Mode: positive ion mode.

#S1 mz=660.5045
189.112:100[C9H17O4+] 125.096:82 313.273:79[C19H37O3+] 97.101:52[C7H13+] 369.228:52 625.468:31[C36H65O8+] 387.238:26[C20H35O7+] 83.086:23[C6H11+] 171.102:22[C9H15O3+] 227.128:20[C12H19O4+] 95.086:20[C7H11+] 57.070:17[C4H9+] 71.086:17[C5H11+] 81.070:17[C6H9+] 107.086:16[C8H11+] 153.091:16[C9H13O2+] 67.055:14[C5H7+] 143.107:14[C8H15O2+] 109.101:13[C8H13+] 55.055:13[C4H7+] 85.101:12[C6H13+] 69.070:9[C5H9+] 135.080:8[C9H11O+] 447.349:6 93.070:6[C7H9+] 79.055:6[C6H7+] 123.117:6[C9H15+] 277.180:6[C17H25O3+] 314.277:5 313.201:5[C17H29O5+] 295.190:5[C17H27O4+] 483.367:5[C28H51O6+] 626.470:5 245.138:4[C12H21O5+] 239.237:4[C16H31O+] 69.034:4[C4H5O+]
Interpretation: Tentative composition C36H70NO9+. RT 361 s.

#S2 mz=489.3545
233.115:100[C12H18NaO3+] 489.355:34[C28H50NaO5+ (precursor)] 447.323:10 448.327:8 234.119:3 81.070:2 95.086:2 73.029:1 377.188:1 107.085:1
Interpretation: Ion C28H50NaO5+, likely [M+Na]+ of C28H50O5; structure open. RT 361 s.

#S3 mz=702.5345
339.290:100[C21H39O3+] 227.128:30[C12H19O4+] 83.086:28[C6H11+] 95.086:25[C7H11+] 364.261:24[C22H36O4+•] 213.112:24[C11H17O4+] 97.101:22[C7H13+] 81.070:20[C6H9+] 383.207:20[C20H31O7+] 125.096:18 59.050:17[C3H7O+] 69.070:17[C5H9+] 121.101:15 401.218:14[C23H31NO5+•] 109.101:14[C8H13+] 189.112:13[C9H17O4+] 67.055:12[C5H7+] 266.285:11[C18H36N+] 93.070:10[C7H9+] 57.071:10[C4H9+] 175.097:10[C8H15O4+] 135.117:10[C10H15+] 107.086:10[C8H11+] 355.070:10 91.058:10 111.081:9[C7H11O+] 497.387:9 79.054:9[C6H7+] 299.060:8 55.055:8[C4H7+] 71.086:8[C5H11+] 85.101:8[C6H13+] 279.269:8[C19H35O+] 340.295:7 359.029:7 57.034:6[C3H5O+]
Interpretation: Tentative composition C42H72NO7+. RT 362 s.

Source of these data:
Sample origin: Homo sapiens
Instrument: Q Exactive
Preparation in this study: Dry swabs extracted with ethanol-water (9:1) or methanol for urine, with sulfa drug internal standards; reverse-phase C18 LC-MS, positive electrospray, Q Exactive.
Material: feces
Extract: ethanol-water (9:1)
Clinical group: healthy
Method: C18 positive ESI, Q Exactive
Project: Amerindians UrbanizationGradient
